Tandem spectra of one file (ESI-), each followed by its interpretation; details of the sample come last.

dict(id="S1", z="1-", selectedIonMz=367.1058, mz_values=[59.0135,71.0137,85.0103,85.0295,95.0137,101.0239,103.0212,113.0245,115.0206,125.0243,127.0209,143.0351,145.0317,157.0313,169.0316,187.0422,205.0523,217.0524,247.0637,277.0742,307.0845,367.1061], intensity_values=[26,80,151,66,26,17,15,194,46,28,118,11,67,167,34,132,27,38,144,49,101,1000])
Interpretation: Neutral losses: C2H4O2 to 307.0845, C6H10O5 to 205.0523, C6H12O6 to 187.0422. RT = 8.5 min CE 40.

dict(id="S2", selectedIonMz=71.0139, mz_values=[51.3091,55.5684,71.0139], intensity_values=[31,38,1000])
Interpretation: The ion is C3H3O2-. Possibly formed in the source. RT = 8.5 min CE 40.

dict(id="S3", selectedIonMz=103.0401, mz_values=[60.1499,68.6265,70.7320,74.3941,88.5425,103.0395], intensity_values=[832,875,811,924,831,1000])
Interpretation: Tentative composition C4H7O3-. Another ion of the same compound would help confirm this. Some main peaks are unassigned, so the spectrum may be mixed. RT = 8.4 min CE 40.

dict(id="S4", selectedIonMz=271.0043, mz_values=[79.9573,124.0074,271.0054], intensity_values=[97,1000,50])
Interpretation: Tentative composition C4H12N2NaO6S2-. Another ion of the same compound would help confirm this. Estimated probability 0.75. RT = 8.5 min CE 40.
Assigned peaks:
  m/z 271.0054 C4H12N2NaO6S2- (precursor)
  m/z 124.0074 C2H6NO3S-

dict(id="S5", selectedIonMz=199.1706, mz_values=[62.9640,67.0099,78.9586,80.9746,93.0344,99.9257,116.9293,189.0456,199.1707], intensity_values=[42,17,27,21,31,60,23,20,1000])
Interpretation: Tentative composition C12H23O2-. RT = 8.4 min CE 40.

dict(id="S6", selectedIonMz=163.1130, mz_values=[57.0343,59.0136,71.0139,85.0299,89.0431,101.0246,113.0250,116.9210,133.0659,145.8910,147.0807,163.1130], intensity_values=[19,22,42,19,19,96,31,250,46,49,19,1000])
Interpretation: Ion C11H15O-, likely [M-H]- of C11H16O; structure open. The spectrum may be mixed. RT = 8.4 min CE 40.

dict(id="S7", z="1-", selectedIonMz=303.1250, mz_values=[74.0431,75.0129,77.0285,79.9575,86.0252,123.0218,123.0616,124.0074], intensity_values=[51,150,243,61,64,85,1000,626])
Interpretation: Neutral losses: C6H12O6 to 123.0616. RT = 8.5 min CE 40.

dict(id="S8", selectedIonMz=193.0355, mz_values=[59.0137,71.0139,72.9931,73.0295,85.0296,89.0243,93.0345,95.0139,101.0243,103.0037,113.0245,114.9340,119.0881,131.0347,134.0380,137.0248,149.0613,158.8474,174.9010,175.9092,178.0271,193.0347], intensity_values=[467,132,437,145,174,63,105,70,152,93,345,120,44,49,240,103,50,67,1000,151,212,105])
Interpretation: The ion is C6H9O7-. RT = 8.5 min CE 40.

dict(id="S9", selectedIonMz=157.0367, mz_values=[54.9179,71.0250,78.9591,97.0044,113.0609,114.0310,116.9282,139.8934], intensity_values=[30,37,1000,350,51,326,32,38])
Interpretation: The ion is C4H5N4O3-. The spectrum may be mixed. RT = 8.4 min CE 40.

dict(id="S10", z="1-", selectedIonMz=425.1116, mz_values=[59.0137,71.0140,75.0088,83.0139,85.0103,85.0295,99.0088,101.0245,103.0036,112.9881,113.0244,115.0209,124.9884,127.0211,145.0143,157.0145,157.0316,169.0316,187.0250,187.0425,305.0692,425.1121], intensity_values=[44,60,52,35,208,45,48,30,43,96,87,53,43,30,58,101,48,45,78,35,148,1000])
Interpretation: Not annotated. RT = 8.5 min CE 40.

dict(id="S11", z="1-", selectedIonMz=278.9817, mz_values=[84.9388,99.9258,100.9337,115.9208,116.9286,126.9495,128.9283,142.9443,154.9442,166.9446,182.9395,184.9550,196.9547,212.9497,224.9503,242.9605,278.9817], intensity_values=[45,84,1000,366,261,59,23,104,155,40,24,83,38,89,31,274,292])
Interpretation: Likely inorganic or metal-containing ion. Estimated probability 0.80. RT = 8.4 min CE 40.

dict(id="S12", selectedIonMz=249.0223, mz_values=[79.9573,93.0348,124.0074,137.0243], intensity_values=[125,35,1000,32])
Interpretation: Tentative composition C4H13N2O6S2-. Estimated probability 0.77. RT = 8.5 min CE 40.
Assigned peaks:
  m/z 124.0074 C2H6NO3S-

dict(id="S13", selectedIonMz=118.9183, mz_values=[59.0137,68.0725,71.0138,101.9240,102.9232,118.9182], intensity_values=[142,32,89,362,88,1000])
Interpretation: Likely inorganic or metal-containing ion. This scan alone may not settle the call. Estimated probability 0.78. The spectrum may be mixed. RT = 8.5 min CE 40.

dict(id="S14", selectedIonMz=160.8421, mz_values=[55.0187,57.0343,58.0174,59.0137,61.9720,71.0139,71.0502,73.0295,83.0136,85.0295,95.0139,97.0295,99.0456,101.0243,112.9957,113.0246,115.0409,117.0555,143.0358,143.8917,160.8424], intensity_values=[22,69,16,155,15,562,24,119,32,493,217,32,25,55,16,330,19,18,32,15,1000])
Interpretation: Unknown. The spectrum may be mixed. RT = 8.4 min CE 40.

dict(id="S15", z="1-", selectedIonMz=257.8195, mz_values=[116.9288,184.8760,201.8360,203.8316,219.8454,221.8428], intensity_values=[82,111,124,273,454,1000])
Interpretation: Likely inorganic or metal-containing ion. Estimated probability 0.80. RT = 8.4 min CE 40.

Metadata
Acquired on: Thermo Q Exactive HF-X Orbitrap
Study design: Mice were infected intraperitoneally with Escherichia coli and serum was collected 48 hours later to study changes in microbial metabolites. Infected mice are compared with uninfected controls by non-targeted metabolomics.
Run type: pooled QC
Method: negative ion data-dependent MS/MS
Sample: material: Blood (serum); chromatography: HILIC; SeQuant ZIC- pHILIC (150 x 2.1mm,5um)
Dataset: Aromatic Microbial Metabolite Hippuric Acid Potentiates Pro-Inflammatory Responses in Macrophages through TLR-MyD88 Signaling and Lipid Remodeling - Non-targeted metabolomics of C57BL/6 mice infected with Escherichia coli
